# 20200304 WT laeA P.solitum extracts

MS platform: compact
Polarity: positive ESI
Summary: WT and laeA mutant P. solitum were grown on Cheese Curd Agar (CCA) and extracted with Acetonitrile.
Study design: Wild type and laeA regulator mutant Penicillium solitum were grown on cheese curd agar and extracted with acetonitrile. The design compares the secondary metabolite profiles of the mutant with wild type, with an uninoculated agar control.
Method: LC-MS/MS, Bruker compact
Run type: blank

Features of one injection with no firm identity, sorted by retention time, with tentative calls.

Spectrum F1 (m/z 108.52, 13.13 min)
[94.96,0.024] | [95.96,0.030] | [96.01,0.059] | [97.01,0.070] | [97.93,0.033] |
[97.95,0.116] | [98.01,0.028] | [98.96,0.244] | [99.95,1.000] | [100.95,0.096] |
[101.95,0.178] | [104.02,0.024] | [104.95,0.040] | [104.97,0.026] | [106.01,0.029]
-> Reads as inorganic or metal-containing ion. (p = 0.80)

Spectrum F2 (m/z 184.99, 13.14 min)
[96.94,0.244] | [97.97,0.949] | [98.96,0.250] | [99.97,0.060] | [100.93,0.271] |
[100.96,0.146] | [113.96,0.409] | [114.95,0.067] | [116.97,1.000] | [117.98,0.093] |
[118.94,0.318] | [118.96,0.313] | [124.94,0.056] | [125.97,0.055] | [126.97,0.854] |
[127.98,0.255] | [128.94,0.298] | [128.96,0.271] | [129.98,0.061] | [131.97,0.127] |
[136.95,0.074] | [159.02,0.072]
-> Reads as inorganic or metal-containing ion. (p = 0.80)

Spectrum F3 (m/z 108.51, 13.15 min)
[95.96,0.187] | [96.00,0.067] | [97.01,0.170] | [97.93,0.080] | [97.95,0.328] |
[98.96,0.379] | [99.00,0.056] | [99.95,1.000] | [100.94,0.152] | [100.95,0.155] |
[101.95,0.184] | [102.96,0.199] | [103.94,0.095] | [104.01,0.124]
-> Reads as inorganic or metal-containing ion. (p = 0.80)

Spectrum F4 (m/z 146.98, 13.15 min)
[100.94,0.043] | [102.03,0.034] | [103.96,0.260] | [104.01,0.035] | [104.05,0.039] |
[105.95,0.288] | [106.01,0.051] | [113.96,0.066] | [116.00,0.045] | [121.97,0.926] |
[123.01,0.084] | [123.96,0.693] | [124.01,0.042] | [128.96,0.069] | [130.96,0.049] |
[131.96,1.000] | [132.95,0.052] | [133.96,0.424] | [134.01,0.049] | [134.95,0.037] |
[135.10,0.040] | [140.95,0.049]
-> Reads as inorganic or metal-containing ion. (p = 0.80)

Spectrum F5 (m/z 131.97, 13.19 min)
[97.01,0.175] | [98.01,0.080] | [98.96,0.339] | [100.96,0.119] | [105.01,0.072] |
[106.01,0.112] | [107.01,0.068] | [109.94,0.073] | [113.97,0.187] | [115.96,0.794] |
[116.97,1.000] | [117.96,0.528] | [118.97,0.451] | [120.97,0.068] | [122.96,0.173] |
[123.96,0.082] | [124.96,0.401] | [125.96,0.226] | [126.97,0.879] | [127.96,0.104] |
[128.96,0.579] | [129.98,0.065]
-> Reads as inorganic or metal-containing ion. (p = 0.80)

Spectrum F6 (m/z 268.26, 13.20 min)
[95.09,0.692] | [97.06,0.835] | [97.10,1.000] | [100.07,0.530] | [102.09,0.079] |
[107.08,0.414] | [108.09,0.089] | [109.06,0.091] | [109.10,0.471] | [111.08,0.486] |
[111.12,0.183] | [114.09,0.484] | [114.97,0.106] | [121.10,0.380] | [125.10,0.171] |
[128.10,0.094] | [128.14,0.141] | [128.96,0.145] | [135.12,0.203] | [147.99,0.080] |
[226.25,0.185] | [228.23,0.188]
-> Ion formula probably C17H34NO+. (p = 0.79)

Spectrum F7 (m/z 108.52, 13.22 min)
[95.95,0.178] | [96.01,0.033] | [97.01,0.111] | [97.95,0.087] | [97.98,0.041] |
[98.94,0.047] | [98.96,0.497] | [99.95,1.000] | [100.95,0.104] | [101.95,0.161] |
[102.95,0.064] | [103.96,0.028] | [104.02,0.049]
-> Reads as inorganic or metal-containing ion. (p = 0.80)

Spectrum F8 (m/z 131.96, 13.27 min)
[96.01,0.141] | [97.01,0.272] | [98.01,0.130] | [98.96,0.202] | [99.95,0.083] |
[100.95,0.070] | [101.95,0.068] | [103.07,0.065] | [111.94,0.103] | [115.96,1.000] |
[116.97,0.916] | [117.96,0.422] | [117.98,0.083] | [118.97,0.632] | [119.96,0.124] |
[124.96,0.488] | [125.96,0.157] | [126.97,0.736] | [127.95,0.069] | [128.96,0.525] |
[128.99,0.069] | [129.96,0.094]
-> Reads as inorganic or metal-containing ion. (p = 0.80)

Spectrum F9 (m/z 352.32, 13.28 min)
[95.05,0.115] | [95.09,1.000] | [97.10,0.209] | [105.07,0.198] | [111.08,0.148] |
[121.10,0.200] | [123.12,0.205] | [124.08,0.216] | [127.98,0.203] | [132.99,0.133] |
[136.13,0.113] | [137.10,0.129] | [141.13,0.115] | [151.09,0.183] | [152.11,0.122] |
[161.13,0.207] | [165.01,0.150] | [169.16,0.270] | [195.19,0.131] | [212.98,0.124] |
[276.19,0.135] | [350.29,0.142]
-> Ion formula probably C22H42NO2+.

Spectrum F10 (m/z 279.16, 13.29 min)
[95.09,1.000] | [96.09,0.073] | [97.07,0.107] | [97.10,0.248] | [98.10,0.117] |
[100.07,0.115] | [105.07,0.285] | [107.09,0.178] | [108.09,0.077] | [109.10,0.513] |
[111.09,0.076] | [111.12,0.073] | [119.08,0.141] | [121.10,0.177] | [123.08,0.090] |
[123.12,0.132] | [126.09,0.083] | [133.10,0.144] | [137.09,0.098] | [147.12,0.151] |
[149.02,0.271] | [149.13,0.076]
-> Ion formula probably C16H23O4+. (p = 0.59)

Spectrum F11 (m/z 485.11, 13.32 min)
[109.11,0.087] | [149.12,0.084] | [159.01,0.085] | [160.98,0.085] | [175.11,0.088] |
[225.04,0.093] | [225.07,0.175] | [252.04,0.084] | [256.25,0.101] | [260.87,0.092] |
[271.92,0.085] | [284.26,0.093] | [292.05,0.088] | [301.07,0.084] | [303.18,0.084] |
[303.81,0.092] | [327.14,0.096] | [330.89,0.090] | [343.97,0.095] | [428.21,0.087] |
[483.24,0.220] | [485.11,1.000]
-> Ion formula probably C23H21F3N2NaO3S+. This ion alone may not settle the call.

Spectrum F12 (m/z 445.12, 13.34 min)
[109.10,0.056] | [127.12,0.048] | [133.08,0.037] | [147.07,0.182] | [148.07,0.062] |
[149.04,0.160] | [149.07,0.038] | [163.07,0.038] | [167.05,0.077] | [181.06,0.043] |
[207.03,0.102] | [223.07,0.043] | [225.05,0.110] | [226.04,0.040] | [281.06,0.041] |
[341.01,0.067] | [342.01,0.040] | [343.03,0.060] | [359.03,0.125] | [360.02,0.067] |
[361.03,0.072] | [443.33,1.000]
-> Ion formula probably C23H20F3N2O2S+. This ion alone may not settle the call.

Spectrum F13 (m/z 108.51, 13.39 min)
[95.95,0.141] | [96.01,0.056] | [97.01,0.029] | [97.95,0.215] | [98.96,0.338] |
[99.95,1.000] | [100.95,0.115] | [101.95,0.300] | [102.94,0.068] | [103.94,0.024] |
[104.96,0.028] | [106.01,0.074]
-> Reads as inorganic or metal-containing ion. (p = 0.80)

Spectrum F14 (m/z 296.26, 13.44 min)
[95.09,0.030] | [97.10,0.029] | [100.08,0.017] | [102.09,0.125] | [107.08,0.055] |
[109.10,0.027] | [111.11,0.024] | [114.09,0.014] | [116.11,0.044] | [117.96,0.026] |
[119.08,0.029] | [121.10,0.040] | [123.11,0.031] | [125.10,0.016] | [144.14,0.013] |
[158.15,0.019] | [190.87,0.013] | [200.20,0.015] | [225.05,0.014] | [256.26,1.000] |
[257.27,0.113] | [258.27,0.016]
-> Likely Lauryldiethanolamine, CCCCCCCCCCCCN(CCO)CCO or a close isomer (C16H35NO2, [M+Na]+). (p = 0.75).
Ranked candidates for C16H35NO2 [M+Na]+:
- Lauryldiethanolamine, CCCCCCCCCCCCN(CCO)CCO (0.75)
- not listed (0.25)

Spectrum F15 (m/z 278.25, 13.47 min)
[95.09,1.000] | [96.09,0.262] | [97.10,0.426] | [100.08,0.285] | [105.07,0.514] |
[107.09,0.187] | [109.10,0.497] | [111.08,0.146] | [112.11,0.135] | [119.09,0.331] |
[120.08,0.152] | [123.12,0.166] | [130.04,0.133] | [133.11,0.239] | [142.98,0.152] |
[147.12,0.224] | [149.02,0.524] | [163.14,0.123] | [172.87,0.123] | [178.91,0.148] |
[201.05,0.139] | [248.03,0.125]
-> The ion is C16H33NNaO+. This ion alone may not settle the call.
